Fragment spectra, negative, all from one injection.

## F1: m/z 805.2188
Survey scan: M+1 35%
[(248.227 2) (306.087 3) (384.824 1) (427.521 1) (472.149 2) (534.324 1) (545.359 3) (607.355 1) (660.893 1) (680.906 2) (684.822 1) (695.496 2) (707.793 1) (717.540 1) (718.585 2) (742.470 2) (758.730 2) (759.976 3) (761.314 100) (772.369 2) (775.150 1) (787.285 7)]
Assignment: Ion formula probably C37H41O20-. A better scan would help confirm this. Some main peaks are unassigned, so the spectrum may be mixed. Eluted at 3260 s. CE 35.

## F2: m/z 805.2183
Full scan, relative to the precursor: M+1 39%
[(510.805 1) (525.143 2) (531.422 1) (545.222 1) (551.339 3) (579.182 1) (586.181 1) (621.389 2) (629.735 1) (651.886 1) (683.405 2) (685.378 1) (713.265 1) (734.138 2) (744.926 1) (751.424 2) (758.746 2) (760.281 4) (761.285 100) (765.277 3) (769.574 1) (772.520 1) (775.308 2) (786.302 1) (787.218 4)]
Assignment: Ion formula probably C37H41O20-. A better scan would help confirm this. Some main peaks are unassigned, so the spectrum may be mixed. Eluted at 3262 s. CE 35.

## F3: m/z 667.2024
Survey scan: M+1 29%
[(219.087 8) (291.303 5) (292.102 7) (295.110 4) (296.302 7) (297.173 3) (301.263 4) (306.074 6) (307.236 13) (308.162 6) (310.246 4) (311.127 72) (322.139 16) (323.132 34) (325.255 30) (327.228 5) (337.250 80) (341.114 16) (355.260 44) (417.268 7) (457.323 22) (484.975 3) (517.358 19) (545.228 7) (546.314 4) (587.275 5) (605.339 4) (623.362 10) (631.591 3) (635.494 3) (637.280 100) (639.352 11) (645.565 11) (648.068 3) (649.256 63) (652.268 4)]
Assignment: Ion formula probably C34H35O14-. A better scan would help confirm this. Some main peaks are unassigned, so the spectrum may be mixed. Eluted at 3263 s. CE 35.

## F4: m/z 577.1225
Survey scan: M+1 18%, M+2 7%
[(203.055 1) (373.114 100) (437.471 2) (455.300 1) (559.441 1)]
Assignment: Tentative formulas, best first: C23H29O15S-, score 0.87. Top candidate: [M-H]- of C23H30O15S. Eluted at 3263 s. CE 35.

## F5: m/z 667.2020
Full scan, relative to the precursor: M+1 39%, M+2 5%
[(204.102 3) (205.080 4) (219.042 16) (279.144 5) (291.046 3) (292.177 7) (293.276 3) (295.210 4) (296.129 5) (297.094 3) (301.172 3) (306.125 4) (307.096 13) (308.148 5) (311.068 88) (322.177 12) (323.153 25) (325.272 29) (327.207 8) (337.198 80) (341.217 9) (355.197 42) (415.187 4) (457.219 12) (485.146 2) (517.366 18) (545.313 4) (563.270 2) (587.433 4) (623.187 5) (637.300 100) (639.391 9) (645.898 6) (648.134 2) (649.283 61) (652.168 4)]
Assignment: Ion formula probably C34H35O14-. A better scan would help confirm this. Some main peaks are unassigned, so the spectrum may be mixed. Eluted at 3265 s. CE 35.

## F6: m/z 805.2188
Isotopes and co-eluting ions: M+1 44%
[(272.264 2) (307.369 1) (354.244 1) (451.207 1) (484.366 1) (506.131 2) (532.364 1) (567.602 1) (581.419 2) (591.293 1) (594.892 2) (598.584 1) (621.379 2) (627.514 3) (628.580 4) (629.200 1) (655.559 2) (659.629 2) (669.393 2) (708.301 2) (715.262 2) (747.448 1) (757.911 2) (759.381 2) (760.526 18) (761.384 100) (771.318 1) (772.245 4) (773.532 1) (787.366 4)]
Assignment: Ion formula probably C37H41O20-. A better scan would help confirm this. Some main peaks are unassigned, so the spectrum may be mixed. Eluted at 3265 s. CE 35.

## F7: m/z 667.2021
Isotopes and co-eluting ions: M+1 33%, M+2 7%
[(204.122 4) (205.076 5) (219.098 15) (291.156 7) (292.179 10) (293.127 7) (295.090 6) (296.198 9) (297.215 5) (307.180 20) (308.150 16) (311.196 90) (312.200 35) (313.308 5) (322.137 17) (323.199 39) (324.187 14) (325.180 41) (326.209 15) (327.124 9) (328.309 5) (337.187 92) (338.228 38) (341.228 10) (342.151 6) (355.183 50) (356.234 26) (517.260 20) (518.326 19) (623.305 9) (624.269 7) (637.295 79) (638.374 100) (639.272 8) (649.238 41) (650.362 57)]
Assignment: Ion formula probably C34H35O14-. A better scan would help confirm this. Some main peaks are unassigned, so the spectrum may be mixed. Eluted at 3271 s. CE 35.

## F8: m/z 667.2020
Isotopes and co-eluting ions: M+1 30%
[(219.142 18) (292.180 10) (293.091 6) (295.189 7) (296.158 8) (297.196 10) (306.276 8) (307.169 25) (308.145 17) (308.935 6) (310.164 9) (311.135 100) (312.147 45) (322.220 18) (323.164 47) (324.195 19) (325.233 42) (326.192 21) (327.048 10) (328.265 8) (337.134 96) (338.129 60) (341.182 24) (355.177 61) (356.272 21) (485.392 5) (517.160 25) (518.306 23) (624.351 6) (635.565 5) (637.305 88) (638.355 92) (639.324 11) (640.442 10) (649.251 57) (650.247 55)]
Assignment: Ion formula probably C34H35O14-. A better scan would help confirm this. Some main peaks are unassigned, so the spectrum may be mixed. Eluted at 3273 s. CE 35.

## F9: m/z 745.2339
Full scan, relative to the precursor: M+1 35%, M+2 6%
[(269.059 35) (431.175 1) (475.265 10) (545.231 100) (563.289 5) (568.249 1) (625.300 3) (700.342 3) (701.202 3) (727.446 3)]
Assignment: Tentative formulas, best first: C47H38FN2O2S2-, score 0.08. Eluted at 3309 s. CE 35.

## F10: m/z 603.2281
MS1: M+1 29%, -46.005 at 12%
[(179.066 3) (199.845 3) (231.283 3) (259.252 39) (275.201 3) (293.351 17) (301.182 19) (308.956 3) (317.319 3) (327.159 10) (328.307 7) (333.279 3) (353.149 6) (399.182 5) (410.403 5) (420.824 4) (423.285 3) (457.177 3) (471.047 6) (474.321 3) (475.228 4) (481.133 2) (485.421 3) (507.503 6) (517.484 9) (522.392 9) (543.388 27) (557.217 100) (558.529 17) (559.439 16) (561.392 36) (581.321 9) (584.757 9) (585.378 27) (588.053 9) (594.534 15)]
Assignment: Ion formula probably C27H39O15-. Some main peaks are unassigned, so the spectrum may be mixed. Eluted at 3310 s. CE 35.

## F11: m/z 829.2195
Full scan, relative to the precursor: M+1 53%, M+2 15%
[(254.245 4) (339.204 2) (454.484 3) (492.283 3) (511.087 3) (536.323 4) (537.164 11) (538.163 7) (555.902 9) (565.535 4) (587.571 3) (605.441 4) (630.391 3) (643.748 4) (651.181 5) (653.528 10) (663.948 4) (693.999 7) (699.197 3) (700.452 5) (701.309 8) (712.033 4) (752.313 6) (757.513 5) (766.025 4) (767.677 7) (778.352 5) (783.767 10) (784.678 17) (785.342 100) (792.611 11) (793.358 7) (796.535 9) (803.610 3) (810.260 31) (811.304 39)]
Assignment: Ion formula probably C39H41O20-. Some main peaks are unassigned, so the spectrum may be mixed. Eluted at 3317 s. CE 35.

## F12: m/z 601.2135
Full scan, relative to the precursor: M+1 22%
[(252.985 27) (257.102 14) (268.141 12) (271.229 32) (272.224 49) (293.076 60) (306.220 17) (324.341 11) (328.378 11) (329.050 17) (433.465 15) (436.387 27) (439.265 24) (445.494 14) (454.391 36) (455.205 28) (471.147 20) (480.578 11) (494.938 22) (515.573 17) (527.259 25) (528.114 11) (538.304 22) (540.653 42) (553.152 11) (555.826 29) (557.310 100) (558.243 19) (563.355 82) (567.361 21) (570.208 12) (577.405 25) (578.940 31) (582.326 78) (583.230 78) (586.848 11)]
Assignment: Ion formula probably C27H37O15-. Some main peaks are unassigned, so the spectrum may be mixed. Eluted at 3317 s. CE 35.

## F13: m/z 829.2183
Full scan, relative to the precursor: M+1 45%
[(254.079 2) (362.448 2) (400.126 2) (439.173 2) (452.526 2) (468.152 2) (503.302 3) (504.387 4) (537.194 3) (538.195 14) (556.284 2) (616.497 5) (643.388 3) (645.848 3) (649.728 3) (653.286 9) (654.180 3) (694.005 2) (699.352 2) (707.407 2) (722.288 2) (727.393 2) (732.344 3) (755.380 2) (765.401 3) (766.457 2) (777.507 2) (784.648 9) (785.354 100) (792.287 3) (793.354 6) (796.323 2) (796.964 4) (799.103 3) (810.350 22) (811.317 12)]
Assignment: Ion formula probably C39H41O20-. Some main peaks are unassigned, so the spectrum may be mixed. Eluted at 3321 s. CE 35.

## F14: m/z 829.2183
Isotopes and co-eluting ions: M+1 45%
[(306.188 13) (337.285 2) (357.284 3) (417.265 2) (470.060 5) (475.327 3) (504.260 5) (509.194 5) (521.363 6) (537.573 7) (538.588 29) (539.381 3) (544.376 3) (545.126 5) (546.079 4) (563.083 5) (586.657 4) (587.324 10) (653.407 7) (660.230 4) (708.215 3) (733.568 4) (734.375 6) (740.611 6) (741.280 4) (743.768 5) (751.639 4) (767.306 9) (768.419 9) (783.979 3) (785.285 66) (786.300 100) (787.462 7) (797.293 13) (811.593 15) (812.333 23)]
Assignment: Ion formula probably C39H41O20-. Some main peaks are unassigned, so the spectrum may be mixed. Eluted at 3322 s. CE 35.

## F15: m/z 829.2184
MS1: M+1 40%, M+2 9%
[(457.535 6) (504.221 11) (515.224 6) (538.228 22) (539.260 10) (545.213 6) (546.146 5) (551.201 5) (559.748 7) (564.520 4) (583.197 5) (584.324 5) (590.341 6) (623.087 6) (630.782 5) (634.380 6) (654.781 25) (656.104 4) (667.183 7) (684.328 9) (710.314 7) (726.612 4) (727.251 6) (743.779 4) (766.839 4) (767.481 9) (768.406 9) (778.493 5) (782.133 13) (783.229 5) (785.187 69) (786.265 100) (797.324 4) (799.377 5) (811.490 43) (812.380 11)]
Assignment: Ion formula probably C39H41O20-. Some main peaks are unassigned, so the spectrum may be mixed. Eluted at 3324 s. CE 35.

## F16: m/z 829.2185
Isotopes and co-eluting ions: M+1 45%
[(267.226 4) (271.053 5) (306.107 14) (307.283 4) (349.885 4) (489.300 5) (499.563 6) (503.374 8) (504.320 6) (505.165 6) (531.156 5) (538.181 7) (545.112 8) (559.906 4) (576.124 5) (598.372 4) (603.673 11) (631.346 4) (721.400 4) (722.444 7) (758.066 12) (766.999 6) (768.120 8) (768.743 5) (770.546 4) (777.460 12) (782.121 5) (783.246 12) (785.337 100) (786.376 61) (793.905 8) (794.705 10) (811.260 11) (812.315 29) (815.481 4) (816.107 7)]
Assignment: Ion formula probably C39H41O20-. Some main peaks are unassigned, so the spectrum may be mixed. Eluted at 3326 s. CE 35.

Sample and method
Listed for the study as a whole: Petroselinum crispum, blank sample
Acquired on: LTQ-FT (Thermo Fisher Scientific)
Sample: tissue: root; treatment: cultivation shelf grown; organism: Petroselinum crispum; cultivar: Paramount
Dataset: LC-MS analysis of parsley
